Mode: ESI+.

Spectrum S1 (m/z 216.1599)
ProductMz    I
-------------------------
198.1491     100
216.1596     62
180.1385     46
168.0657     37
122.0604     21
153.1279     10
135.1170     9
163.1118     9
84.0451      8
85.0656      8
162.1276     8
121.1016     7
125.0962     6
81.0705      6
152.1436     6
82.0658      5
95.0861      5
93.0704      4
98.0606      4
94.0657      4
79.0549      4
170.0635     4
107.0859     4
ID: Losses from the precursor: H2O to 198.1491, 2 H2O to 180.1385. Main product ions: 198.1491 C11H20NO2+, 180.1385 C11H18NO+, 153.1279 C10H17O+. Likely formula C11H21NO3 ([M+H]+, ion C11H22NO3+). Estimated probability 0.90. It comes off at 3.5 min.

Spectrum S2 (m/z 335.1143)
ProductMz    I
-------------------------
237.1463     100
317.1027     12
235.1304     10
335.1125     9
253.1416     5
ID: Tentative formulas, best first: C9H25N2O7P2+ (score 0.17, explains 82%). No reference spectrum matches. It comes off at 3.4 min.

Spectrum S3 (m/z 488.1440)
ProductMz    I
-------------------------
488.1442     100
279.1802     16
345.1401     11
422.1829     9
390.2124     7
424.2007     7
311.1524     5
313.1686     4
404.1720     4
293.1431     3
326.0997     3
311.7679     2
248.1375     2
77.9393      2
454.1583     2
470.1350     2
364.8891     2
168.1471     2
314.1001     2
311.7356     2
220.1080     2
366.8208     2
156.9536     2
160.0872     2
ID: Losses from the precursor: H2O to 470.1350, H2S to 454.1583. Small ions: 160.0872 C9H10N3+. No formula scored well. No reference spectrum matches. It comes off at 2.9 min.

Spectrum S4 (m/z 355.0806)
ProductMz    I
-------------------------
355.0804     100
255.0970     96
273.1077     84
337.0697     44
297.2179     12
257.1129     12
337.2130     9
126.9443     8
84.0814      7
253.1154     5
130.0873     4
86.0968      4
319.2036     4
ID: Losses from the precursor: H2O to 337.0697. Small ions: 84.0814 C5H10N+. Tentative formulas, best first: C11H19N2O9S+ (score 0.47, explains 73%). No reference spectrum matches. It comes off at 3.7 min.

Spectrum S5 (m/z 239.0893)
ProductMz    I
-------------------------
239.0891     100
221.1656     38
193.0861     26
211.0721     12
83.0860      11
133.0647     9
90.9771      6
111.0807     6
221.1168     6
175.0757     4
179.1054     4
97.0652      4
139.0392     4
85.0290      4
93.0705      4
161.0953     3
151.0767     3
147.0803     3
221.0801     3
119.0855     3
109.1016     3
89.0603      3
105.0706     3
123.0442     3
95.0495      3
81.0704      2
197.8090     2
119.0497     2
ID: Best ion formula, uncertain: C10H16NaO5+. This spectrum alone may not be enough to confirm it. It comes off at 4.0 min.

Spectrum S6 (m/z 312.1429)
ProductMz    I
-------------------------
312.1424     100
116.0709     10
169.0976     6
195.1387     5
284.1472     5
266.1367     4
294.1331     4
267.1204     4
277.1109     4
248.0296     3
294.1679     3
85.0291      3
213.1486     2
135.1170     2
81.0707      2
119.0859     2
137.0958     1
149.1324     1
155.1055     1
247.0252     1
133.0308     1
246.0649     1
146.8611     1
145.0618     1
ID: Losses from the precursor: H2O to 294.1331. Small ions: 149.1324 C11H17+, 135.1170 C10H15+, 119.0859 C9H11+, 116.0709 C5H10NO2+, 85.0291 C4H5O2+, 81.0707 C6H9+. No formula scored well. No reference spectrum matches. It comes off at 4.1 min.

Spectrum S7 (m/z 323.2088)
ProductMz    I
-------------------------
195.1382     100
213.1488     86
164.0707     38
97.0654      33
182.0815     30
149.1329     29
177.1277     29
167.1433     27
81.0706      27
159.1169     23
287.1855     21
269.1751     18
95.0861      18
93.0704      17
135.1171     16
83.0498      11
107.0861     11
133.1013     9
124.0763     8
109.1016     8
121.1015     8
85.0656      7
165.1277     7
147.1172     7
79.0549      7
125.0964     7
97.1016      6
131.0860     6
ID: Small ions: 159.1169 C12H15+, 149.1329 C11H17+, 135.1171 C10H15+, 97.0654 C6H9O+, 95.0861 C7H11+, 93.0704 C7H9+, 83.0498 C5H7O+, 81.0706 C6H9+. Tentative formulas, best first: C16H27N4O3+ (score 0.17, explains 95%). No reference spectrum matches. It comes off at 4.2 min.

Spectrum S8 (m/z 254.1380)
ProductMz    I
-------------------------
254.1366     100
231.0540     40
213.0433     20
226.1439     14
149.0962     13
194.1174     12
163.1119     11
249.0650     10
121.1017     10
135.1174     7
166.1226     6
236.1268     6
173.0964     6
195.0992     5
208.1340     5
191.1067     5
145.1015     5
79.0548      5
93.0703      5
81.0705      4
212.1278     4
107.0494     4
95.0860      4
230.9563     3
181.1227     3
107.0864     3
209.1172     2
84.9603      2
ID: Losses from the precursor: CO to 226.1439, CH2O2 to 208.1340, C2H4O2 to 194.1174. Small ions: 145.1015 C11H13+, 135.1174 C10H15+, 121.1017 C9H13+, 107.0864 C8H11+, 95.0860 C7H11+, 93.0703 C7H9+, 81.0705 C6H9+, 79.0548 C6H7+. No formula scored well. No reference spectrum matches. It comes off at 4.1 min.

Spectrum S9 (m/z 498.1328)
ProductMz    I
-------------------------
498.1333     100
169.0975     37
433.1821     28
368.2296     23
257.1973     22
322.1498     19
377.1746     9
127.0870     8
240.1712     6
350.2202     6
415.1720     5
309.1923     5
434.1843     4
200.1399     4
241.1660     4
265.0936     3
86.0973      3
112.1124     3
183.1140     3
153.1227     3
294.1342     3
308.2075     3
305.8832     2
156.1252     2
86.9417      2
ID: Small ions: 112.1124 C7H14N+, 86.0973 C5H12N+. No formula scored well. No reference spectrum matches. It comes off at 3.7 min.

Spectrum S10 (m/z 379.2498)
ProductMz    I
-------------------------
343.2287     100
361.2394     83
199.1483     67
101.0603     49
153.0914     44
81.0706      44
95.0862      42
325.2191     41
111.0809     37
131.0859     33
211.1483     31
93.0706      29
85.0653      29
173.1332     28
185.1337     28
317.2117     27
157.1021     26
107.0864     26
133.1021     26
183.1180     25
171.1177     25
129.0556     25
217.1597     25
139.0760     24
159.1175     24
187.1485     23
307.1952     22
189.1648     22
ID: Losses from the precursor: H2O to 361.2394, 2 H2O to 343.2287, 3 H2O to 325.2191. Best ion formula, uncertain: C22H35O5+. Estimated probability 0.80. It comes off at 4.2 min.

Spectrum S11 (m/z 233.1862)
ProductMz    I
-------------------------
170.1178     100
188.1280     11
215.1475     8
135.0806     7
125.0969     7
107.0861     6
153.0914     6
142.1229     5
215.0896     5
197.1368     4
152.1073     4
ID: Losses from the precursor: C2H7N to 188.1280. Likely formula C11H21NO3 ([M+NH4]+, ion C11H25N2O3+). Estimated probability 0.85. It comes off at 3.8 min.
Structure candidates for C11H21NO3 [M+NH4]+, most likely first: ethyl 9-amino-9-oxononanoate, CCOC(=O)CCCCCCCC(N)=O 11%; not listed 89%

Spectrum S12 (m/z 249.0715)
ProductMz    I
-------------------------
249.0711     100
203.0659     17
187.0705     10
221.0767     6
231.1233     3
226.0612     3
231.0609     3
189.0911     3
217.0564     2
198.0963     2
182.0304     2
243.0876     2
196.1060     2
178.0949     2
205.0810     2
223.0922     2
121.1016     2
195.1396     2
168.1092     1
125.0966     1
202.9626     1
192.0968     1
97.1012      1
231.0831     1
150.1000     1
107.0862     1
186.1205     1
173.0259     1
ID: Losses from the precursor: H2O to 231.0609, CO to 221.0767, CO2 to 205.0810, CH2O2 to 203.0659. Small ions: 107.0862 C8H11+, 97.1012 C7H13+. No formula scored well. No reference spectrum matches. It comes off at 3.7 min.

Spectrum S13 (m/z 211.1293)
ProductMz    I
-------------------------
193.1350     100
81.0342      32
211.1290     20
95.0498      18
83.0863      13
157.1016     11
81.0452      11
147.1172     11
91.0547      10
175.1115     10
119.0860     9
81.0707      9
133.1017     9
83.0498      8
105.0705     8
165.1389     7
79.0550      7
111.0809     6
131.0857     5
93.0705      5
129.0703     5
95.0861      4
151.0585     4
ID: Small ions: 83.0863 C6H11+. No formula scored well. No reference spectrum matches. It comes off at 3.7 min.

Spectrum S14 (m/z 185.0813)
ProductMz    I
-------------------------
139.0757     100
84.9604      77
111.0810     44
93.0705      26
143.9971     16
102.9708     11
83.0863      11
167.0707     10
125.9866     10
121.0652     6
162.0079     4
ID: Losses from the precursor: H2O to 167.0707, CH2O2 to 139.0757, C2H2O3 to 111.0810. Assigned ions: 139.0757 C8H11O2+, 111.0810 C7H11O+, 93.0705 C7H9+, 83.0863 C6H11+. Best ion formula, uncertain: C9H13O4+. Estimated probability 0.54. It comes off at 3.2 min.

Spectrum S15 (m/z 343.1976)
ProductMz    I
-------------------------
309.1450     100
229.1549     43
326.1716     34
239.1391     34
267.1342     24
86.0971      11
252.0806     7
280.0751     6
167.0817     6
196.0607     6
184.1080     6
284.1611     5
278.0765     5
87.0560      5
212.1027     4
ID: Losses from the precursor: NH3 to 326.1716. Best ion formula, uncertain: C15H27N4O5+. Estimated probability 0.77. It comes off at 3.5 min.

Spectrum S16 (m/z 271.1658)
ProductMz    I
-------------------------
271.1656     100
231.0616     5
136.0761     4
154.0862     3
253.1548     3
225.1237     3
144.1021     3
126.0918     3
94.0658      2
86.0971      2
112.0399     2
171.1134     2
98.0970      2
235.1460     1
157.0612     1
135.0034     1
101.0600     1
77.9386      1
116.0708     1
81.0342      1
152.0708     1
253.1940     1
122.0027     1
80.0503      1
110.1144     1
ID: Losses from the precursor: H2O to 253.1548, 2 H2O to 235.1460, C2H6O to 225.1237. Best ion formula, uncertain: C13H23N2O4+. This scan alone may not settle the call. Estimated probability 0.78. It comes off at 3.0 min.

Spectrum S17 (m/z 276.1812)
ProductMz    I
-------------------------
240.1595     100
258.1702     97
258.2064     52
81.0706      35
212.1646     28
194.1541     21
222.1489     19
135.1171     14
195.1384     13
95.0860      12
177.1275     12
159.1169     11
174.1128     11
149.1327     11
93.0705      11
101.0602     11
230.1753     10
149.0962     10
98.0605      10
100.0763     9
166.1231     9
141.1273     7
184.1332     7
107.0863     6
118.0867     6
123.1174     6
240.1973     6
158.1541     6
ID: Losses from the precursor: H2O to 258.1702, 2 H2O to 240.1595, 3 H2O to 222.1489, CH2O2 + H2O to 212.1646. Likely formula C13H25NO5 ([M+H]+, ion C13H26NO5+). Estimated probability 0.89. It comes off at 4.0 min.

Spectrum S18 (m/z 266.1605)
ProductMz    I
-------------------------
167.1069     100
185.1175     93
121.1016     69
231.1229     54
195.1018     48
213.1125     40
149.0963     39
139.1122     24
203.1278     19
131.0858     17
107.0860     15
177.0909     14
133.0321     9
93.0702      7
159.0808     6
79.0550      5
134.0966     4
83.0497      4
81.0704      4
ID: Losses from the precursor: H2O + NH3 to 231.1229. Tentatively 2,3-dihydroxyundecanedioic acid, O=C(O)CCCCCCCC(O)C(O)C(=O)O or a related isomer (C11H20O6, [M+NH4]+). Estimated probability 0.51. It comes off at 4.0 min.
Structure candidates for C11H20O6 [M+NH4]+, most likely first: 2,3-dihydroxyundecanedioic acid, O=C(O)CCCCCCCC(O)C(O)C(=O)O 24%; not listed 76%

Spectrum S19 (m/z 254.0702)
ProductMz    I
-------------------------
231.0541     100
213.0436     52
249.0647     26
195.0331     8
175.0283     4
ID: Reads as metal adduct ion. Estimated probability 0.73. It comes off at 4.0 min.

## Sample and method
Sample origin: Mus musculus
Instrument: Q Exactive
Method: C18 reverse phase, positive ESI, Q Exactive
Health: healthy
Material: feces
Extract: methanol-water (4:1)
Dataset: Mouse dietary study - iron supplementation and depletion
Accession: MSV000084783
